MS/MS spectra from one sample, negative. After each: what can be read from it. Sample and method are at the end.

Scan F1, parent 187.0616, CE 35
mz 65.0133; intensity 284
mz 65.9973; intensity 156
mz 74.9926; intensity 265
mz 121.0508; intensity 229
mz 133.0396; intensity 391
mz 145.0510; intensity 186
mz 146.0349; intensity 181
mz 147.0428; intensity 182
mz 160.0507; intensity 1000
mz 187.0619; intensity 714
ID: Precursor loses HCN to 160.0507, C2H2O to 145.0510. Fragments with one fitting formula: 145.0510 C6H9O4-, 121.0508 C4H9O4-. No confident formula. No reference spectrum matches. tR 22.6 min.

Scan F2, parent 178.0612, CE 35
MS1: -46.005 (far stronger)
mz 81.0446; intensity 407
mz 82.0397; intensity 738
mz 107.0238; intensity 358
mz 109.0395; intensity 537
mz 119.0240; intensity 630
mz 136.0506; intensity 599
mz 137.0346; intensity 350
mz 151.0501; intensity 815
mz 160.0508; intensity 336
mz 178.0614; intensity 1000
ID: Precursor loses H2O to 160.0508, HCN to 151.0501, C2H2O to 136.0506. No confident formula. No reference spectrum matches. tR 22.7 min.

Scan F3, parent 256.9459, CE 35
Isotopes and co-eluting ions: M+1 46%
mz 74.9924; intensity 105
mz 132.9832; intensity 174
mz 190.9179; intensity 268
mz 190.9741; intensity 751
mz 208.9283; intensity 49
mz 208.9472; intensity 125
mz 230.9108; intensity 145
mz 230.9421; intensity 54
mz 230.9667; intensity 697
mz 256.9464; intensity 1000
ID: Likely inorganic or metal-containing ion. tR 22.7 min.

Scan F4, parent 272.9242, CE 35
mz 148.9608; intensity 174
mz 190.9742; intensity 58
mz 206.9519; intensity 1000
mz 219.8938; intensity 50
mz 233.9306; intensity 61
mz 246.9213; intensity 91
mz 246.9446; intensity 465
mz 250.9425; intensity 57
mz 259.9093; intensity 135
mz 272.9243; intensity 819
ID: Likely inorganic or metal-containing ion. tR 22.8 min.

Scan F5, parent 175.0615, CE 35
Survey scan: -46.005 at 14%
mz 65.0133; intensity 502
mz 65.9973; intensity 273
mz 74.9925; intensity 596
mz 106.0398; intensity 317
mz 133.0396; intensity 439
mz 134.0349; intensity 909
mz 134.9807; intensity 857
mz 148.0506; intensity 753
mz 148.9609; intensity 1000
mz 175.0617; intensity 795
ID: Tentative composition C7H11O5-. Much of the strong signal is not assigned to this ion. tR 22.8 min.

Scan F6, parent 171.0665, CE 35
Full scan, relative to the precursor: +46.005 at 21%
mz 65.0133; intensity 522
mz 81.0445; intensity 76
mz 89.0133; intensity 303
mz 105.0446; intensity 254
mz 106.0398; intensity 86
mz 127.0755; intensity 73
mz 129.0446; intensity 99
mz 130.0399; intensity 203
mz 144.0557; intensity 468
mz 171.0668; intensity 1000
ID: Precursor loses HCN to 144.0557. No confident formula. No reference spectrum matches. tR 22.9 min.

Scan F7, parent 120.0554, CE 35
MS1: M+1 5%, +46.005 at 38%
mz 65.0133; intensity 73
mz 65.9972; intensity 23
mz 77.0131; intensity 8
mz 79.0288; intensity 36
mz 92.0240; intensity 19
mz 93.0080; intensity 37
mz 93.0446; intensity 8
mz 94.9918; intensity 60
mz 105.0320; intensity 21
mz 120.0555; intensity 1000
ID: Precursor loses HCN to 93.0446, C2H4 to 92.0240. No confident formula. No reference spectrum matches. tR 22.9 min.

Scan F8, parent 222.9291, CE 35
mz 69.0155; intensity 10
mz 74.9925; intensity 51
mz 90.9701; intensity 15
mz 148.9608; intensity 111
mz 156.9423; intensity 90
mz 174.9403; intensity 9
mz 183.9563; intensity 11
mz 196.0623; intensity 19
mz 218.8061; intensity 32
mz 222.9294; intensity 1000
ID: Likely inorganic or metal-containing ion. tR 22.9 min.

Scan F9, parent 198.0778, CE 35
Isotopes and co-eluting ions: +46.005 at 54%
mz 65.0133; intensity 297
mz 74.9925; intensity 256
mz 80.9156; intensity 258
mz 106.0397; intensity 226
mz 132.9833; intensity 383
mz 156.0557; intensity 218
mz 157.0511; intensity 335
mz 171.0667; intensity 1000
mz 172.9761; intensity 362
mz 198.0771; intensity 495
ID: Precursor loses HCN to 171.0667. Fragments with one fitting formula: 171.0667 C8H11O4-, 157.0511 C7H9O4-. No confident formula. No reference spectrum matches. tR 23.0 min.

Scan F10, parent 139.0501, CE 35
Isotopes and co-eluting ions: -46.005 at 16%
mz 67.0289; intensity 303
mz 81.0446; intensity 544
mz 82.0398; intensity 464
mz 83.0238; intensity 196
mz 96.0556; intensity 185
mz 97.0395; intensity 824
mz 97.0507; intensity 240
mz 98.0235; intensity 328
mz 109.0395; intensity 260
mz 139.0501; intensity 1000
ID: Precursor loses CH2O to 109.0395, C2H2O to 97.0395. No confident formula. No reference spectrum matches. tR 23.0 min.

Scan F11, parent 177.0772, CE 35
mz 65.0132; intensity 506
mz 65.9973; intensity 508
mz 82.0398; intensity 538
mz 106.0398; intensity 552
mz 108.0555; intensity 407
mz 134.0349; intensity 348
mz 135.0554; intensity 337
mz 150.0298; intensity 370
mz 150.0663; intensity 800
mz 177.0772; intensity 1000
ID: Tentative composition C8H9N4O-. Another ion of the same compound would help confirm this. tR 23.0 min.

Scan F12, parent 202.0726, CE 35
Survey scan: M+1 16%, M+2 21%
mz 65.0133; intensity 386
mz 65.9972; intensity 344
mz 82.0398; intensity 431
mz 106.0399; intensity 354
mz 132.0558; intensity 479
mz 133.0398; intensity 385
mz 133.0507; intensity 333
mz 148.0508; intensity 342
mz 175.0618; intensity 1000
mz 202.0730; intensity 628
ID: Precursor loses HCN to 175.0618. Fragments with one fitting formula: 133.0507 C5H9O4-. No confident formula. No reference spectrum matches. tR 23.1 min.

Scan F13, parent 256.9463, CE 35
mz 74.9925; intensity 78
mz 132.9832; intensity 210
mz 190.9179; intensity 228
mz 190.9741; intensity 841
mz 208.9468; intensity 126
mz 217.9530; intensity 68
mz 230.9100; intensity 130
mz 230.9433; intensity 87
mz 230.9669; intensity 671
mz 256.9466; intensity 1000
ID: Likely inorganic or metal-containing ion. tR 23.2 min.

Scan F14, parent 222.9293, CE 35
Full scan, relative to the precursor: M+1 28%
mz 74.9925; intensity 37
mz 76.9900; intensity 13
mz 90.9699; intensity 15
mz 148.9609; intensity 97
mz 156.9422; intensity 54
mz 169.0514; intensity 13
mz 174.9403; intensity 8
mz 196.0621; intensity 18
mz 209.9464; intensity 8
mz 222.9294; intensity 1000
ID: Likely inorganic or metal-containing ion. tR 23.3 min.

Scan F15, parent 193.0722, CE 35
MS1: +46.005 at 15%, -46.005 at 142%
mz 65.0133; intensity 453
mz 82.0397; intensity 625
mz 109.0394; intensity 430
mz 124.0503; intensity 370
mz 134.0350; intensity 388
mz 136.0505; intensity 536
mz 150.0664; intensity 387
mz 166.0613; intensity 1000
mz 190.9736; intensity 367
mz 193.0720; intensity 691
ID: Tentative composition C7H13O6-. Another ion of the same compound would help confirm this. tR 23.4 min.

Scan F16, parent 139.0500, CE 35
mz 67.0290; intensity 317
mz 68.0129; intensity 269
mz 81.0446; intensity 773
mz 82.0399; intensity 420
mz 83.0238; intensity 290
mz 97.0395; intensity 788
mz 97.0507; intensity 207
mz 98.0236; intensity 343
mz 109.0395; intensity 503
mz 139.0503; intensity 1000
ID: Precursor loses CH2O to 109.0395, C2H2O to 97.0395. No confident formula. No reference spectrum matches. tR 23.4 min.

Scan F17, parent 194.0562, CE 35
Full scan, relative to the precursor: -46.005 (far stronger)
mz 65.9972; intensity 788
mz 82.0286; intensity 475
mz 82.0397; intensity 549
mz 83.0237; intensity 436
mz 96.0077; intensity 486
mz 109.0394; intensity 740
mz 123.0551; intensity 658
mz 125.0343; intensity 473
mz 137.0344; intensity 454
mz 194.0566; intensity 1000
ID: Tentative composition C8H8N3O3-. This scan alone may not settle the call. tR 23.4 min.

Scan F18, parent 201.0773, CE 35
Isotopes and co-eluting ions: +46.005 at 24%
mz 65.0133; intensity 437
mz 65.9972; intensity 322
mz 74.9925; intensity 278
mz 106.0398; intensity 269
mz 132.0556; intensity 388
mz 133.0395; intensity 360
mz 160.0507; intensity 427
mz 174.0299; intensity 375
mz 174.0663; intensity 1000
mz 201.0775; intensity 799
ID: Precursor loses HCN to 174.0663. No confident formula. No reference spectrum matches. tR 23.5 min.

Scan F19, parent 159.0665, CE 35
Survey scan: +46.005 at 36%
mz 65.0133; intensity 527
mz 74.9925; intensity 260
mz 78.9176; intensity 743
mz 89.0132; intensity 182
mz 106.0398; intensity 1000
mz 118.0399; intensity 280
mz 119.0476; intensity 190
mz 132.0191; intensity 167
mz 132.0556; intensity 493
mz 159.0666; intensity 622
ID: Precursor loses HCN to 132.0556. No confident formula. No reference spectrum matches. tR 23.5 min.

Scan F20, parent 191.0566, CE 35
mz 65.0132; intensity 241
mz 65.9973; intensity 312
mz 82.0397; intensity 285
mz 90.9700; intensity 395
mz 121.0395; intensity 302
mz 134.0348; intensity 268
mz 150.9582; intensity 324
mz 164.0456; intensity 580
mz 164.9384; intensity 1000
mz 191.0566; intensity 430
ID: Tentative composition C8H7N4O2-. Another ion of the same compound would help confirm this. The spectrum may be mixed. tR 23.5 min.

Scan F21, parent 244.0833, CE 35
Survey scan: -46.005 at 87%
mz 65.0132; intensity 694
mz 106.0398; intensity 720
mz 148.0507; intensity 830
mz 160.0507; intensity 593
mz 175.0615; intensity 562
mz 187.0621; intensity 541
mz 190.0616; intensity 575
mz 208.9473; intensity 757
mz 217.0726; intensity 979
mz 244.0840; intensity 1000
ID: Tentative composition C11H10N5O2-. This scan alone may not settle the call. tR 23.7 min.

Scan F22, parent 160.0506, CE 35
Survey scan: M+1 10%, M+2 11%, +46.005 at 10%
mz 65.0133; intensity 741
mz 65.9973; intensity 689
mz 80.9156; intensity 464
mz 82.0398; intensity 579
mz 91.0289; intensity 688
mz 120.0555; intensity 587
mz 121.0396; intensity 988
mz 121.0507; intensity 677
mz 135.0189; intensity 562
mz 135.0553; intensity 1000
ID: No confident formula. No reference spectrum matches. tR 23.7 min.

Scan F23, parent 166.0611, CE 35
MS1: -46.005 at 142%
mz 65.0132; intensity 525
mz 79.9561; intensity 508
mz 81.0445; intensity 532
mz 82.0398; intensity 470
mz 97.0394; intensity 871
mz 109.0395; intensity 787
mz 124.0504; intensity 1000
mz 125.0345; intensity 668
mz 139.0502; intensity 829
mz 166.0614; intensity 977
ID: Precursor loses HCN to 139.0502, C2H2O to 124.0504. No confident formula. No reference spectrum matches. tR 23.7 min.

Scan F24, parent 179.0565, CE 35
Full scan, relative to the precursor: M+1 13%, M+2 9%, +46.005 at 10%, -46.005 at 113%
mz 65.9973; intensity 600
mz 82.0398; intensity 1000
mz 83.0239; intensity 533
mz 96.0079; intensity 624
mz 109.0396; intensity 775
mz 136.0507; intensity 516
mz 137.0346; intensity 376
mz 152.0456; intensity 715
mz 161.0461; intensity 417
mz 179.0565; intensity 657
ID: Precursor loses H2O to 161.0461, HCN to 152.0456, HNCO to 136.0507. Fragments with one fitting formula: 161.0461 C6H9O5-. Possible markers: 161.0461 (hexose fragment). No confident formula. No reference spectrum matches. tR 23.7 min.

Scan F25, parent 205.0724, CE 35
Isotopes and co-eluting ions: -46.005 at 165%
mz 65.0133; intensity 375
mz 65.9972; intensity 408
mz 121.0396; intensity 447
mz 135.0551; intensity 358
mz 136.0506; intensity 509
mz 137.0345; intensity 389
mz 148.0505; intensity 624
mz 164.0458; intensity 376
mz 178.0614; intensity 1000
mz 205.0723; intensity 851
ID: Tentative composition C9H9N4O2-. May be an in-source fragment. tR 23.7 min.

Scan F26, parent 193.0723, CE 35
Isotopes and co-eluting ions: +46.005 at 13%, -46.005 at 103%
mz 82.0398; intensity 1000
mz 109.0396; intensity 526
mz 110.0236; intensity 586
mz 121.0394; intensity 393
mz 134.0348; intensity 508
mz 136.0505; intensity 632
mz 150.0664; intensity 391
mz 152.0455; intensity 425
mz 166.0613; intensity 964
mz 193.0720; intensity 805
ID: Tentative composition C8H9N4O2-. This scan alone may not settle the call. tR 23.7 min.

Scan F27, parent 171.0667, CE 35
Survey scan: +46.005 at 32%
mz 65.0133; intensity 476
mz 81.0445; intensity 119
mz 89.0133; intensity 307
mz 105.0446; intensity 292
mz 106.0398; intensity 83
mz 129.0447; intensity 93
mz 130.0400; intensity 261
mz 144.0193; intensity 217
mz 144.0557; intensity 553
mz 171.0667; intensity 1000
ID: Precursor loses HCN to 144.0557. No confident formula. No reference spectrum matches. tR 23.7 min.

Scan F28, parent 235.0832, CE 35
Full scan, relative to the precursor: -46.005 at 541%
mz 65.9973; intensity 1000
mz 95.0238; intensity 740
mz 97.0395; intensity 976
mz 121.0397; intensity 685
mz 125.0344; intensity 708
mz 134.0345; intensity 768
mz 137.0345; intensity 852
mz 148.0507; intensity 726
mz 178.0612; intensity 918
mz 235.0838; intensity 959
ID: Tentative composition C10H11N4O3-. This scan alone may not settle the call. tR 23.8 min.

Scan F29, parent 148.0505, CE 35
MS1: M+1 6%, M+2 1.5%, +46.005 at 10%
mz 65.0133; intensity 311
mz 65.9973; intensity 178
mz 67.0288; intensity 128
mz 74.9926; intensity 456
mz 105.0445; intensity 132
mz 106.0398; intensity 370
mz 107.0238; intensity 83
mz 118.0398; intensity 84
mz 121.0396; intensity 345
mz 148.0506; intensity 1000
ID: Precursor loses HCN to 121.0396, CH2O to 118.0398, C2H2O to 106.0398, HNCO to 105.0445. No confident formula. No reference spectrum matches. tR 23.8 min.

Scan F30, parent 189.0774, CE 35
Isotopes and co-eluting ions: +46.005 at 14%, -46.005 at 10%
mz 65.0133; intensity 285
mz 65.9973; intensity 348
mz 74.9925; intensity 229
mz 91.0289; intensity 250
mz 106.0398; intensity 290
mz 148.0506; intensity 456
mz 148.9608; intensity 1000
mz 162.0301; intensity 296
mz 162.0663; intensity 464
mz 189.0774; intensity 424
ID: Precursor loses HCN to 162.0663. No confident formula. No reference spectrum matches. tR 23.9 min.

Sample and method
Acquired on: Q Exactive
Run details: setting: Puget Sound seawater, 8 m depth, summer; time: 0 hours; material: marine particulate matter on filter; method: HILIC negative mode DDA; treatment: unamended control (no labelled homarine); latitude and longitude as deposited: 48.15 N, 123.01 W
Title: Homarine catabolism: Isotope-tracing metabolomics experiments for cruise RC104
